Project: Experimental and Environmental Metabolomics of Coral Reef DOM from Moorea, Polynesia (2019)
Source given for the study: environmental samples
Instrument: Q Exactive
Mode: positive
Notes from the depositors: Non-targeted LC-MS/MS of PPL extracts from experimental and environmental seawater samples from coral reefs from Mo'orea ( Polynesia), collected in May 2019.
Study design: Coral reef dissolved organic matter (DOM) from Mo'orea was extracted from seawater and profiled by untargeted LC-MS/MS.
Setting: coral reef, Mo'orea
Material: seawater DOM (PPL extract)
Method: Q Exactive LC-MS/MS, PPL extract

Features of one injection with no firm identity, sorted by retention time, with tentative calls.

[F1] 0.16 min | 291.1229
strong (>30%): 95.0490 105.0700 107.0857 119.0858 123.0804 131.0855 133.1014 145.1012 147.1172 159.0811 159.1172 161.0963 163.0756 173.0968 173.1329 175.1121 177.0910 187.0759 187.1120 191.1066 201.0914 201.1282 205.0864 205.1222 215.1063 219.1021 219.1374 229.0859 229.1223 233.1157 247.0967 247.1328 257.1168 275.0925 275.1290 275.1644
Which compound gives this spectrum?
Best ion formula, uncertain: C16H19O5+. (p = 0.87).
Fragment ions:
  275.0925 C15H15O5+ (loss of CH4)
  247.1328 C15H19O3+ (loss of CO2)
  247.0967 C14H15O4+ (loss of C2H4O)
  229.1223 C15H17O2+ (loss of CH2O3)
  229.0859 C14H13O3+ (loss of C2H6O2)
  219.1374 C14H19O2+ (loss of C2O3)
  219.1021 C13H15O3+ (loss of C3H4O2)
  215.1063 C14H15O2+ (loss of C2H4O3)
  205.1222 C13H17O2+ (loss of C3H2O3)
  205.0864 C12H13O3+ (loss of C4H6O2)
  201.1282 C14H17O+ (loss of C2H2O4)
  201.0914 C13H13O2+ (loss of C3H6O3)
  191.1066 C12H15O2+
  187.1120 C13H15O+
  187.0759 C12H11O2+
  177.0910 C11H13O2+
  175.1121 C12H15O+
  173.1329 C13H17+
  173.0968 C12H13O+
  163.0756 C10H11O2+
  161.0963 C11H13O+
  159.1172 C12H15+
  159.0811 C11H11O+
  147.1172 C11H15+
  145.1012 C11H13+
  133.1014 C10H13+
  131.0855 C10H11+
  123.0804 C8H11O+
  119.0858 C9H11+
  107.0857 C8H11+
  105.0700 C8H9+
  95.0490 C6H7O+

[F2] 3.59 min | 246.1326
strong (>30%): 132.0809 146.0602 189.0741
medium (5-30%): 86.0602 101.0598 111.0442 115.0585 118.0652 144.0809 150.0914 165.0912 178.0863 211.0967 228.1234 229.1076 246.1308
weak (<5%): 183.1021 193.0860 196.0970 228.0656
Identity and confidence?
Low-mass fragments fit 144.0809 C10H10N+, 132.0809 C9H10N+, 118.0652 C8H8N+, 111.0442 C6H7O2+, 101.0598 C5H9O2+, 86.0602 C4H8NO+.

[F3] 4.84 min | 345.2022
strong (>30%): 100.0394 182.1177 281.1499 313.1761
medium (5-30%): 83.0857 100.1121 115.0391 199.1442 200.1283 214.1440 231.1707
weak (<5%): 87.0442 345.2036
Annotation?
[M+H]+ of C16H28N2O6, probably COC(=O)CCC(=O)NCCCCCCNC(=O)CCC(=O)OC. (p = 0.71).
Fragment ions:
  345.2036 precursor
  313.1761 C15H25N2O5+ (loss of CH4O)
  281.1499 C14H21N2O4+ (loss of C2H8O2)
  231.1707 C11H23N2O3+
  214.1440 C11H20NO3+
  200.1283 C10H18NO3+
  199.1442 C10H19N2O2+
  182.1177 C10H16NO2+
  115.0391 C5H7O3+
  100.1121 C6H14N+
  100.0394 C4H6NO2+
  83.0857 C6H11+
Ranked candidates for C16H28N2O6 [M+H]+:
  COC(=O)CCC(=O)NCCCCCCNC(=O)CCC(=O)OC, p=71%
  not listed, p=29%

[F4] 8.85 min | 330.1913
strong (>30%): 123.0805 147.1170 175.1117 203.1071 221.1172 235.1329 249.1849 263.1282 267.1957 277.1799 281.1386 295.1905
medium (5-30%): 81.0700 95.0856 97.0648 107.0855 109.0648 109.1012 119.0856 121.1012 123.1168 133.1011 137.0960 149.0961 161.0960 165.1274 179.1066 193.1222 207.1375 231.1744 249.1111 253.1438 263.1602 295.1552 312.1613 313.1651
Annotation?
Likely formula C16H24O6 ([M+NH4]+, ion C16H28NO6+). (p = 0.99).
Fragment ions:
  313.1651 C16H25O6+ (loss of NH3)
  295.1552 C16H23O5+ (loss of H2O + NH3)
  281.1386 C15H21O5+ (loss of CH7NO)
  263.1282 C15H19O4+ (loss of CH9NO2)
  253.1438 C14H21O4+ (loss of C2H7NO2)
  235.1329 C14H19O3+ (loss of C2H9NO3)
  221.1172 C13H17O3+
  207.1375 C13H19O2+
  203.1071 C13H15O2+
  193.1222 C12H17O2+
  179.1066 C11H15O2+
  175.1117 C12H15O+
  165.1274 C11H17O+
  161.0960 C11H13O+
  149.0961 C10H13O+
  147.1170 C11H15+
  137.0960 C9H13O+
  133.1011 C10H13+
  123.1168 C9H15+
  123.0805 C8H11O+
  121.1012 C9H13+
  119.0856 C9H11+
  109.1012 C8H13+
  109.0648 C7H9O+
  107.0855 C8H11+
  97.0648 C6H9O+
  95.0856 C7H11+
  81.0700 C6H9+

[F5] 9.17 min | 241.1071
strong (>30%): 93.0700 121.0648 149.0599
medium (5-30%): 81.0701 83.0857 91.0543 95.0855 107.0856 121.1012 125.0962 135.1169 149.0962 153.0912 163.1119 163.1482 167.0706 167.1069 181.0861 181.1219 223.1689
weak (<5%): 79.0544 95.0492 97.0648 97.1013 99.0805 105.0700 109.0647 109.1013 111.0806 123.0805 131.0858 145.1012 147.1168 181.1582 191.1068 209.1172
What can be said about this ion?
Likely formula C12H16O5 ([M+H]+, ion C12H17O5+). (p = 0.84).
Fragment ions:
  181.0861 C10H13O3+ (loss of C2H4O2)
  167.1069 C10H15O2+ (loss of C2H2O3)
  167.0706 C9H11O3+ (loss of C3H6O2)
  163.1119 C11H15O+ (loss of CH2O4)
  153.0912 C9H13O2+ (loss of C3H4O3)
  149.0962 C10H13O+ (loss of C2H4O4)
  149.0599 C9H9O2+ (loss of C3H8O3)
  135.1169 C10H15+
  125.0962 C8H13O+
  123.0805 C8H11O+
  121.1012 C9H13+
  121.0648 C8H9O+
  109.1013 C8H13+
  109.0647 C7H9O+
  107.0856 C8H11+
  95.0855 C7H11+
  95.0492 C6H7O+
  93.0700 C7H9+
  91.0543 C7H7+
  83.0857 C6H11+
  81.0701 C6H9+

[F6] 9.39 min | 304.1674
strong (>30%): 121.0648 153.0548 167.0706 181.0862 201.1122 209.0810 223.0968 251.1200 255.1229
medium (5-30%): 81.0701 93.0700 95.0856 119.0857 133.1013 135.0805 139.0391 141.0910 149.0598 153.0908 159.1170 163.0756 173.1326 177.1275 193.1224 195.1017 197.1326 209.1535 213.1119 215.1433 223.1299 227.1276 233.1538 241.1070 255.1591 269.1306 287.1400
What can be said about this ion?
Mass differences fit NH3 to 287.1400, H2O + NH3 to 269.1306. Tentative formulas, best first: C14H27NO4P+, score 0.74. If right, neutral C14H26NO4P, [M+H]+. Assuming C14H27NO4P+: assigned ions: 287.1400 C14H24O4P+, 269.1306 C14H22O3P+, 177.1275 C12H17O+, 173.1326 C13H17+, 159.1170 C12H15+, 135.0805 C9H11O+, 133.1013 C10H13+, 121.0648 C8H9O+, 119.0857 C9H11+, 95.0856 C7H11+, 93.0700 C7H9+, 81.0701 C6H9+.

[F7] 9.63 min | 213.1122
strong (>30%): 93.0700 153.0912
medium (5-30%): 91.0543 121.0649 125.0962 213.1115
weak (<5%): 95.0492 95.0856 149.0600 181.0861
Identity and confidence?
Likely formula C11H16O4 ([M+H]+, ion C11H17O4+). (p = 0.75).
Fragment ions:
  213.1115 precursor
  153.0912 C9H13O2+ (loss of C2H4O2)
  125.0962 C8H13O+ (loss of C3H4O3)
  121.0649 C8H9O+ (loss of C3H8O3)
  95.0856 C7H11+
  93.0700 C7H9+
  91.0543 C7H7+

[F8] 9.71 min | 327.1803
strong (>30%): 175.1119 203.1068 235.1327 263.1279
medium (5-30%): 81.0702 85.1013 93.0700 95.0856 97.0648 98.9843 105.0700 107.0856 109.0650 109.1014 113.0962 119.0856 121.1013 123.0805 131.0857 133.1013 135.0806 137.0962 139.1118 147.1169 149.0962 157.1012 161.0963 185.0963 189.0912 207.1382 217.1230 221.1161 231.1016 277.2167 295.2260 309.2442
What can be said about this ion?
Likely formula C17H26O6 ([M+H]+, ion C17H27O6+). (p = 0.93).
Fragment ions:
  263.1279 C15H19O4+ (loss of C2H8O2)
  235.1327 C14H19O3+ (loss of C3H8O3)
  231.1016 C14H15O3+ (loss of C3H12O3)
  217.1230 C14H17O2+
  207.1382 C13H19O2+
  175.1119 C12H15O+
  161.0963 C11H13O+
  157.1012 C12H13+
  149.0962 C10H13O+
  147.1169 C11H15+
  139.1118 C9H15O+
  137.0962 C9H13O+
  135.0806 C9H11O+
  133.1013 C10H13+
  131.0857 C10H11+
  123.0805 C8H11O+
  121.1013 C9H13+
  119.0856 C9H11+
  113.0962 C7H13O+
  109.1014 C8H13+
  109.0650 C7H9O+
  107.0856 C8H11+
  105.0700 C8H9+
  97.0648 C6H9O+
  95.0856 C7H11+
  93.0700 C7H9+
  85.1013 C6H13+
  81.0702 C6H9+

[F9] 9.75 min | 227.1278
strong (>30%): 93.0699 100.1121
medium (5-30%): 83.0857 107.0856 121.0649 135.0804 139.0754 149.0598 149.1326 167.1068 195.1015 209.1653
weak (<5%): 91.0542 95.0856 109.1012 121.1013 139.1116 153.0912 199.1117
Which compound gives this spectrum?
Likely formula C12H18O4 ([M+H]+, ion C12H19O4+).

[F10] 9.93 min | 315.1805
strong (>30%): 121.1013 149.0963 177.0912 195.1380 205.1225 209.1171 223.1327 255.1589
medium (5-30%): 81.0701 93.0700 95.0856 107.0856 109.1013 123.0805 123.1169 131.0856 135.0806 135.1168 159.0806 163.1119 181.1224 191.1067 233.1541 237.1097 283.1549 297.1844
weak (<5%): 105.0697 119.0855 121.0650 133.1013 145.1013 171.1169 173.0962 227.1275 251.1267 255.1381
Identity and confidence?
Best ion formula, uncertain: C16H27O6+. (p = 0.65).
Fragment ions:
  283.1549 C15H23O5+ (loss of CH4O)
  255.1589 C14H23O4+ (loss of C2H4O2)
  233.1541 C15H21O2+ (loss of CH6O4)
  227.1275 C12H19O4+ (loss of C4H8O2)
  223.1327 C13H19O3+ (loss of C3H8O3)
  209.1171 C12H17O3+
  205.1225 C13H17O2+
  195.1380 C12H19O2+
  181.1224 C11H17O2+
  173.0962 C12H13O+
  163.1119 C11H15O+
  159.0806 C11H11O+
  149.0963 C10H13O+
  145.1013 C11H13+
  135.1168 C10H15+
  135.0806 C9H11O+
  133.1013 C10H13+
  131.0856 C10H11+
  123.1169 C9H15+
  123.0805 C8H11O+
  121.1013 C9H13+
  121.0650 C8H9O+
  119.0855 C9H11+
  109.1013 C8H13+
  107.0856 C8H11+
  105.0697 C8H9+
  95.0856 C7H11+
  93.0700 C7H9+
  81.0701 C6H9+
Ranked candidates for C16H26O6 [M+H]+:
  CCOC(=O)C=C1COC(OC)CC1CCC(C)OC(C)=O, p=19%
  not listed, p=81%

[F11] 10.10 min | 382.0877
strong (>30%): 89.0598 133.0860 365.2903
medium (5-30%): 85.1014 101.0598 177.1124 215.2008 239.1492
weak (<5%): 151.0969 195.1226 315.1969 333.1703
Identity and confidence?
Low-mass fragments fit 133.0860 C6H13O3+, 101.0598 C5H9O2+, 89.0598 C4H9O2+, 85.1014 C6H13+.

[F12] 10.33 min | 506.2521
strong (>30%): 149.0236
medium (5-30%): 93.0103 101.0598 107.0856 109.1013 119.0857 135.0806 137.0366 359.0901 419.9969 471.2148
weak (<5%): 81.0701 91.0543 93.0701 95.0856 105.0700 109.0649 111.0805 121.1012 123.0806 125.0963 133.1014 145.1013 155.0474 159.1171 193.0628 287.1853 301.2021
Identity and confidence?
Mass differences fit H2O + NH3 to 471.2148. Low-mass fragments fit 135.0806 C9H11O+, 119.0857 C9H11+, 109.1013 C8H13+, 107.0856 C8H11+, 101.0598 C5H9O2+. Tentative formulas, best first: C23H41NO9P+, score 0.26.

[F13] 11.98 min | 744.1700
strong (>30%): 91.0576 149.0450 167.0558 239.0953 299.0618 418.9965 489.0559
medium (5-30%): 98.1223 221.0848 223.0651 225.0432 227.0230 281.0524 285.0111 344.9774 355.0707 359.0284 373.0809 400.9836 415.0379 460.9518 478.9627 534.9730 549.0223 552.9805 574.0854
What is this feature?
Reads as siloxane background ion. (p = 0.95)

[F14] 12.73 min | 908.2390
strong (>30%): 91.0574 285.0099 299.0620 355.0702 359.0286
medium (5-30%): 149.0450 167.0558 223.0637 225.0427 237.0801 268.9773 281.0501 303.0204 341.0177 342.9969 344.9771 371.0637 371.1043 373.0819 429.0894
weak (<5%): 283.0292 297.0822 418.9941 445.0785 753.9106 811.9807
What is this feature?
Reads as siloxane background ion. (p = 0.95)
